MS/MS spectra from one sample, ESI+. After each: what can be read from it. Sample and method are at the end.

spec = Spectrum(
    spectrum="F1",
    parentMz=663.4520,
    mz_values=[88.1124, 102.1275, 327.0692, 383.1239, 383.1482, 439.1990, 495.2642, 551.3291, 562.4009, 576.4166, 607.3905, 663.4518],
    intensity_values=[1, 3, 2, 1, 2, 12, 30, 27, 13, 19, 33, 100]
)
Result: Tentative composition C42H64O4P+. This spectrum alone may not be enough to confirm it. Confidence 0.54. Elutes at 16.4 min.
Candidates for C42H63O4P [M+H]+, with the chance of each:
  Tris(2,4-di-tert-butylphenyl)phosphate, CC(C)(C)c1ccc(OP(=O)(Oc2ccc(C(C)(C)C)cc2C(C)(C)C)Oc2ccc(C(C)(C)C)cc2C(C)(C)C)c(C(C)(C)C)c1 0.20
  something else 0.80
Peak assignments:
  663.4518 = C42H64O4P+ precursor
  607.3905 = C38H56O4P+ loss of C4H8
  551.3291 = C34H48O4P+
  495.2642 = C30H40O4P+
  439.1990 = C26H32O4P+

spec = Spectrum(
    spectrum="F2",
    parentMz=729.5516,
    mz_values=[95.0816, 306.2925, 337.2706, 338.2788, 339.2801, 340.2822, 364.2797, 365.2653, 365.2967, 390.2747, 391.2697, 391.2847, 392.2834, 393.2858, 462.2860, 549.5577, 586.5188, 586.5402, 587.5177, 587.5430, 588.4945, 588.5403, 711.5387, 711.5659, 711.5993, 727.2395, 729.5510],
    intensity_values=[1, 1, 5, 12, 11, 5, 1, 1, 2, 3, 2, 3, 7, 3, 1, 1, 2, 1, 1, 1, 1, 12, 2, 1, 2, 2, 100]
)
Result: Losses from the precursor: H2O to 711.5387. Ranked ion formulas (unconfirmed): C40H78N2O7P+ (score 0.21, explains 90%). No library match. Elutes at 6.8 min.

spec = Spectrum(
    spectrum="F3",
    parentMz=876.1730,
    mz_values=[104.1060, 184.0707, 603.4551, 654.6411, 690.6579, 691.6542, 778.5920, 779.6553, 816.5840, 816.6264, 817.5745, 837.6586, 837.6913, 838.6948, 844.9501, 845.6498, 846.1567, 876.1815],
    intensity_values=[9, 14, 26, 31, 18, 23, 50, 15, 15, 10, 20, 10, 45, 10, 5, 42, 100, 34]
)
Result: Losses from the precursor: CH2O to 846.1567. Fragments with one fitting formula: 104.1060 C5H14NO+. Formula: undetermined. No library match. Elutes at 8.2 min.

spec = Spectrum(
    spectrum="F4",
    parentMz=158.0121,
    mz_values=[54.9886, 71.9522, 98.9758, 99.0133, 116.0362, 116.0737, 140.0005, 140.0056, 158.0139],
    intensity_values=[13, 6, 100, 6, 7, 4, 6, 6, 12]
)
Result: Likely inorganic or metal-containing ion. Confidence 0.80. Elutes at 18.0 min.

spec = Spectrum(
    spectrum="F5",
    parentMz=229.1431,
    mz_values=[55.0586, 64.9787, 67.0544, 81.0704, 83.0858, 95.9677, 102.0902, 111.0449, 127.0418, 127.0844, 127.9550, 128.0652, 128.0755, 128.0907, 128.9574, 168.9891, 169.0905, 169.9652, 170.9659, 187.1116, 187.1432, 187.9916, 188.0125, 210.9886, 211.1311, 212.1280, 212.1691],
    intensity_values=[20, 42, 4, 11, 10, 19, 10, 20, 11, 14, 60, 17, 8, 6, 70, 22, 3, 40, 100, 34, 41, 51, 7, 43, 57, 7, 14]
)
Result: Losses from the precursor: H2O to 211.1311, C6H10O4 to 83.0858. Fragments with one fitting formula: 83.0858 C6H11+, 81.0704 C6H9+. Formula: undetermined. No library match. Elutes at 16.1 min.

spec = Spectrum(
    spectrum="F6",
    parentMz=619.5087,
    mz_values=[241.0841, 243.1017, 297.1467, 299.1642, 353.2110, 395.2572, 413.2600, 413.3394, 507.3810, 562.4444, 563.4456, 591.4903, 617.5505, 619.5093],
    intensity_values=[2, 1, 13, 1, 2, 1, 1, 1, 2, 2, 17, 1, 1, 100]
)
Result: Losses from the precursor: C4H8 to 563.4456. Ranked ion formulas (unconfirmed): C42H67O3+ (score 0.66, explains 80%). If right, neutral C42H66O3, [M+H]+. Under C42H67O3+: fragments: 563.4456 C38H59O3+, 507.3810 C34H51O3+, 395.2572 C26H35O3+, 353.2110 C23H29O3+, 299.1642 C19H23O3+, 297.1467 C19H21O3+, 243.1017 C15H15O3+, 241.0841 C15H13O3+. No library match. Elutes at 8.8 min.

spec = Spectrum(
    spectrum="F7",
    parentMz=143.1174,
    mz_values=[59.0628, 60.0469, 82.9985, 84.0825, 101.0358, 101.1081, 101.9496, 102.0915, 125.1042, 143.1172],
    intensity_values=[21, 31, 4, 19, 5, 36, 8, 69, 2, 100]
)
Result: Tentative composition C7H15N2O+. This spectrum alone may not be enough to confirm it. Confidence 0.82. Elutes at 19.8 min.
Peak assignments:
  143.1172 = C7H15N2O+ precursor
  102.0915 = C5H12NO+ loss of C2H3N
  101.1081 = C5H13N2+ loss of C2H2O

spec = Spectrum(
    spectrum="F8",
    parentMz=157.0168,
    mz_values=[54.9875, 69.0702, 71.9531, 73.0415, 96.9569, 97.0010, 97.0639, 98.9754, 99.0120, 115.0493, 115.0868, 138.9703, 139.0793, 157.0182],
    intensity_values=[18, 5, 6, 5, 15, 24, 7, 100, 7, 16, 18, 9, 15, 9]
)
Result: Formula: undetermined. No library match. Elutes at 19.7 min.

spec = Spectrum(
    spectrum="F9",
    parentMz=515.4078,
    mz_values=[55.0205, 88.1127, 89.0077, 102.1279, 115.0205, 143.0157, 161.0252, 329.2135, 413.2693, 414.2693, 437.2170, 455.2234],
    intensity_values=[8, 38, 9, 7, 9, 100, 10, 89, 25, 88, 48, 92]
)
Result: Fragments with one fitting formula: 102.1279 C6H16N+, 88.1127 C5H14N+. Formula: undetermined. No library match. Elutes at 12.9 min.

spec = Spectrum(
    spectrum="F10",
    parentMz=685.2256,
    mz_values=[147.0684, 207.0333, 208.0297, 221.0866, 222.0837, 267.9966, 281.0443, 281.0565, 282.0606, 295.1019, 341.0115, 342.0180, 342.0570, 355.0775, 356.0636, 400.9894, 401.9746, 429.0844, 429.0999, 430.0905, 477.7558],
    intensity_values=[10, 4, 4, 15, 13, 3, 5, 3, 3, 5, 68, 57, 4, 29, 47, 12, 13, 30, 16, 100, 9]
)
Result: Likely siloxane background ion. Confidence 0.95. Elutes at 8.2 min.

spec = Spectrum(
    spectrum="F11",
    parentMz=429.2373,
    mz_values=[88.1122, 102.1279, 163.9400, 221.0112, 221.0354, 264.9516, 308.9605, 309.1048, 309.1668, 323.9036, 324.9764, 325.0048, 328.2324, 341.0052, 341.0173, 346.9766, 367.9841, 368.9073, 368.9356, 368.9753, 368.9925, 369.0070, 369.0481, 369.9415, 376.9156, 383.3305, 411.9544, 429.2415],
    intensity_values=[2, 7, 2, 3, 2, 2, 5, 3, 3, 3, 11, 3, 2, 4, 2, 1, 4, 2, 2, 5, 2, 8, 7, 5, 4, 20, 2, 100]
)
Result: Fragments with one fitting formula: 102.1279 C6H16N+, 88.1122 C5H14N+. Formula: undetermined. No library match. Elutes at 13.7 min.

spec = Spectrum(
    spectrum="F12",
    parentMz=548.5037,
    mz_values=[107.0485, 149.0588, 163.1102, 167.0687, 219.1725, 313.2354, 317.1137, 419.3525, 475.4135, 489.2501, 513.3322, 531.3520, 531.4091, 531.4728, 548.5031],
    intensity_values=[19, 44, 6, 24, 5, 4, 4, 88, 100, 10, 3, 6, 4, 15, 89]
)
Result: [M+NH4]+ of C35H62O3; probably Irganox 1076, CCCCCCCCCCCCCCCCCCOC(=O)CCc1cc(C(C)(C)C)c(O)c(C(C)(C)C)c1 or a near isomer. Confidence 0.87. Elutes at 14.5 min.
Candidates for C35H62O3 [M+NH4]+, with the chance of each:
  Irganox 1076, CCCCCCCCCCCCCCCCCCOC(=O)CCc1cc(C(C)(C)C)c(O)c(C(C)(C)C)c1 0.39
  octadecyl 3-(2,3-ditert-butyl-4-hydroxyphenyl)propanoate, CCCCCCCCCCCCCCCCCCOC(=O)CCc1ccc(O)c(C(C)(C)C)c1C(C)(C)C 0.03
  something else 0.58
Peak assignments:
  548.5031 = C35H66NO3+ precursor
  531.4728 = C35H63O3+ loss of NH3
  475.4135 = C31H55O3+ loss of C4H11N
  419.3525 = C27H47O3+
  219.1725 = C15H23O+
  167.0687 = C9H11O3+
  163.1102 = C11H15O+
  149.0588 = C9H9O2+
  107.0485 = C7H7O+

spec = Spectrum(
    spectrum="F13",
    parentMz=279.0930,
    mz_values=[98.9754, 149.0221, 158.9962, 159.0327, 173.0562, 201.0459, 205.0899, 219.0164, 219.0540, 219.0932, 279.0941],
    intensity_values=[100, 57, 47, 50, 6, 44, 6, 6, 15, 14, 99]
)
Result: Composition C18H16OP+; not identified further. Some main peaks are unassigned, so the spectrum may be mixed. Elutes at 7.3 min.

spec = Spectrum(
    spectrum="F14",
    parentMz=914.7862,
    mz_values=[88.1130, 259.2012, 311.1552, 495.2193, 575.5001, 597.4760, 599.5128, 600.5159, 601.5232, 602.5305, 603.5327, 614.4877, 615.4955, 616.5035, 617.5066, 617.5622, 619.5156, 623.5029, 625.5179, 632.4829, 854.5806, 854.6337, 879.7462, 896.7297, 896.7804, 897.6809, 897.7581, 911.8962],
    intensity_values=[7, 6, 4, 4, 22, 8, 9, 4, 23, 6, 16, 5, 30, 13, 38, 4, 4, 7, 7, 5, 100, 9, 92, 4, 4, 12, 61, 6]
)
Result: Losses from the precursor: NH3 to 897.7581, H2O + NH3 to 879.7462. Formula: undetermined. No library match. Elutes at 9.2 min.

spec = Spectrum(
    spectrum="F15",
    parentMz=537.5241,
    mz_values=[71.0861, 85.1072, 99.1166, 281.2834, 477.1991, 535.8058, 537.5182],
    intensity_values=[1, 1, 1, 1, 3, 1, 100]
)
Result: Fragments with one fitting formula: 99.1166 C7H15+, 71.0861 C5H11+. Formula: undetermined. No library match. Elutes at 11.2 min.

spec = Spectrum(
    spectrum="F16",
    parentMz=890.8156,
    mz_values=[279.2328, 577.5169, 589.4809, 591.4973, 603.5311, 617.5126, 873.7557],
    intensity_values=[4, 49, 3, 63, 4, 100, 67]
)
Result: Tentative composition C56H108NO6+. This spectrum alone may not be enough to confirm it. Elutes at 9.6 min.

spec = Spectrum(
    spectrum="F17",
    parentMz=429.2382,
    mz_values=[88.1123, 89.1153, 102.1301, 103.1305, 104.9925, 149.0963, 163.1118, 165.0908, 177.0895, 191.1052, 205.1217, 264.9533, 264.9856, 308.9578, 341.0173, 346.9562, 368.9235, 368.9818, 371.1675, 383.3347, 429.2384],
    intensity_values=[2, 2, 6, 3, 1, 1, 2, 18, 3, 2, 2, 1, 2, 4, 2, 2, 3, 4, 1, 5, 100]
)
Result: Fragments with one fitting formula: 163.1118 C11H15O+, 149.0963 C10H13O+, 88.1123 C5H14N+. Formula: undetermined. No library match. Elutes at 11.7 min.

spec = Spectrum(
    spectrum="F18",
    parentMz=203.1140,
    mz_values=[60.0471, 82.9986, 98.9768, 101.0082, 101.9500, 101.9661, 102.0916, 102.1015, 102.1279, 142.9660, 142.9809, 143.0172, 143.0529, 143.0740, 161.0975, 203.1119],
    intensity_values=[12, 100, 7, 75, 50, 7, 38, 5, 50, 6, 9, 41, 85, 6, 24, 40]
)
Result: Fragments with one fitting formula: 102.1015 C4H12N3+, 102.0916 C5H12NO+. Formula: undetermined. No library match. Elutes at 12.5 min.

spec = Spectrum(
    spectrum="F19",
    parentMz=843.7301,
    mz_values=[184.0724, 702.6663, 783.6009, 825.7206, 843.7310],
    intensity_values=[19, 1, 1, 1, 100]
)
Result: Likely the lipid SM 44:1;O2 (C49H99N2O6P, [M+H]+). Confidence 0.89. Elutes at 8.7 min.
Peak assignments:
  843.7310 = C49H100N2O6P+ precursor
  825.7206 = C49H98N2O5P+ loss of H2O
  184.0724 = C5H15NO4P+

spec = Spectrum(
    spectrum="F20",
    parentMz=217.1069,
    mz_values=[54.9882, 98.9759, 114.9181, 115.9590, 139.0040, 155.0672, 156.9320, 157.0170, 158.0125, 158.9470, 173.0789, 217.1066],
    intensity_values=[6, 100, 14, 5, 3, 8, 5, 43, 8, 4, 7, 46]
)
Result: Tentative composition C10H17O5+. This spectrum alone may not be enough to confirm it. Some main peaks are unassigned, so the spectrum may be mixed. Elutes at 18.8 min.

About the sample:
Source given for the study: Homo sapiens
Study design: Obese subfertile women underwent a very low energy diet with liquid meal replacement or standard dietary counseling and education. Plasma was profiled before and after the intervention to assess metabolic effects of weight reduction.
Project: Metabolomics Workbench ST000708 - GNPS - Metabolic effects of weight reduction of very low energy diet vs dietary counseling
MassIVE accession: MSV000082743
